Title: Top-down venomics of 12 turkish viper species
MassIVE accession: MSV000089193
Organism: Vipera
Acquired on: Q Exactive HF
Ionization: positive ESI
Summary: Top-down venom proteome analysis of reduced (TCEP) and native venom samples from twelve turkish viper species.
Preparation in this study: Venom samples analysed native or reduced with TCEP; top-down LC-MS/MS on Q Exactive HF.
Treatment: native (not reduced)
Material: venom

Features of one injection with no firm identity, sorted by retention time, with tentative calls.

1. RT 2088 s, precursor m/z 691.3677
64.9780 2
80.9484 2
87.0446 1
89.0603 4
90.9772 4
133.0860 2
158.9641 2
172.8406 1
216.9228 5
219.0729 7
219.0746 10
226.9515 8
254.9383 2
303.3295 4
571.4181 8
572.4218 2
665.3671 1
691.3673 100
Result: Small ions: 133.0860 C6H13O3+, 89.0603 C4H9O2+, 87.0446 C4H7O2+. Possible markers: 133.0860 (polyethylene glycol unit), 89.0603 (polyethylene glycol unit).

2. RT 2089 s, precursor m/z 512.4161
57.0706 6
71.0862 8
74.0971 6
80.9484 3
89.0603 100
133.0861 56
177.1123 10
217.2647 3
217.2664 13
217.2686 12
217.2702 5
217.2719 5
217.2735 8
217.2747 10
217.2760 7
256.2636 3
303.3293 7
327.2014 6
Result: [M+NH4]+ of C26H54O8; a weak lead is Dodecylheptaglycol, CCCCCCCCCCCCOCCOCCOCCOCCOCCOCCOCCO or something close to it. Class: Organooxygen compounds. (p = 0.69).
Structure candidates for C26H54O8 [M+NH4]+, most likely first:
- Dodecylheptaglycol, CCCCCCCCCCCCOCCOCCOCCOCCOCCOCCOCCO: 0.69
- not listed: 0.31
Peaks:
- 327.2014 C14H31O8+
- 177.1123 C8H17O4+
- 133.0861 C6H13O3+
- 89.0603 C4H9O2+
- 71.0862 C5H11+
- 57.0706 C4H9+

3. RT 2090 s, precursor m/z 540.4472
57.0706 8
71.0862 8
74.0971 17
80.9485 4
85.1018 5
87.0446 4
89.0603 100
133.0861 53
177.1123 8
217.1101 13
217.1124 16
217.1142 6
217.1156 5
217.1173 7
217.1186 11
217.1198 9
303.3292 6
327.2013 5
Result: Ion C28H62NO8+, likely [M+NH4]+ of C28H58O8; structure open. Class: Organooxygen compounds. (p = 0.89).
Structure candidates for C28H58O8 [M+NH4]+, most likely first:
- CCCCCCCCCCCCCCOCCOCCOCCOCCOCCOCCOCCO: 0.21
- CCCCCCCCCCCCC(C)OCCOCCOCCOCCOCCOCCOCCO (in silico): 0.08
- not listed: 0.71
Peaks:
- 327.2013 C14H31O8+
- 87.0446 C4H7O2+
- 85.1018 C6H13+
- 71.0862 C5H11+
- 57.0706 C4H9+

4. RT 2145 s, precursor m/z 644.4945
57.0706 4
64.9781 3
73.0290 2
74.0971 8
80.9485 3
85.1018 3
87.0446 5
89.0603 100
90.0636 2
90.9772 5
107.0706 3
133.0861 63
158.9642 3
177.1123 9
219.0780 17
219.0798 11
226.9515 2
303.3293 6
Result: [M+NH4]+ of C32H66O11; a weak lead is CCCCCCCCCCCCOCCOCCOCCOCCOCCOCCOCCOCCOCCOCCO or something close to it. Class: Organooxygen compounds. (p = 0.51).
Structure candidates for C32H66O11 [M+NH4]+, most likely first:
- CCCCCCCCCCCCOCCOCCOCCOCCOCCOCCOCCOCCOCCOCCO: 0.36
- not listed: 0.64
Peaks:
- 177.1123 C8H17O4+
- 133.0861 C6H13O3+
- 89.0603 C4H9O2+
- 87.0446 C4H7O2+
- 57.0706 C4H9+

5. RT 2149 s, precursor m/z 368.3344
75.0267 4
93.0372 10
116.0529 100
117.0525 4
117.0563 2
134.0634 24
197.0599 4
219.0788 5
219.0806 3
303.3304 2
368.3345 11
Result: Formula candidates: C23H46NS+ (47% of fragment height).

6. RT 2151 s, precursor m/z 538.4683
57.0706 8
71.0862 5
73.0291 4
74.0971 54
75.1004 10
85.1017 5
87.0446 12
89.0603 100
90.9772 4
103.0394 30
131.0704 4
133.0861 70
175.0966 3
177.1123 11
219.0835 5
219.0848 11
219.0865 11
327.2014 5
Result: Best ion formula, uncertain: C29H64NO7+. This spectrum alone may not be enough to confirm it. (p = 0.62).
Peaks:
- 131.0704 C6H11O3+
- 103.0394 C4H7O3+
- 87.0446 C4H7O2+
- 85.1017 C6H13+
- 71.0862 C5H11+
- 57.0706 C4H9+

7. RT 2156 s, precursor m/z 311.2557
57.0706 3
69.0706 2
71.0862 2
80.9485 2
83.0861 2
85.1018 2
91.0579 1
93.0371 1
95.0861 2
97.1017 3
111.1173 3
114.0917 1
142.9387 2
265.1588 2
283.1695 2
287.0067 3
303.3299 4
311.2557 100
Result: Small ions: 111.1173 C8H15+, 97.1017 C7H13+, 95.0861 C7H11+, 85.1018 C6H13+, 83.0861 C6H11+, 71.0862 C5H11+.

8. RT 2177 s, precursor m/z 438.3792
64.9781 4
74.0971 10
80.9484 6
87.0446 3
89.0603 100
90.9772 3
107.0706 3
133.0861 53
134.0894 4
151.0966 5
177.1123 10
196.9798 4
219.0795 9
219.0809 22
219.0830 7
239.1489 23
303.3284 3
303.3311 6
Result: Ion C23H52NO6+, likely [M+NH4]+ of C23H48O6; structure open. Class: Organooxygen compounds. (p = 0.86).
Structure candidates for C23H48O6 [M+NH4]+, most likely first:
- 2-[2-[2-[2-(2-tridecoxyethoxy)ethoxy]ethoxy]ethoxy]ethanol, CCCCCCCCCCCCCOCCOCCOCCOCCOCCO: 0.13
- CCCCCCCCCCCC(C)OCCOCCOCCOCCOCCO (in silico): 0.08
- CCCCCCCC(CCCCC)OCCOCCOCCOCCOCCO: 0.03
- not listed: 0.76
Peaks:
- 239.1489 C10H23O6+
- 151.0966 C6H15O4+
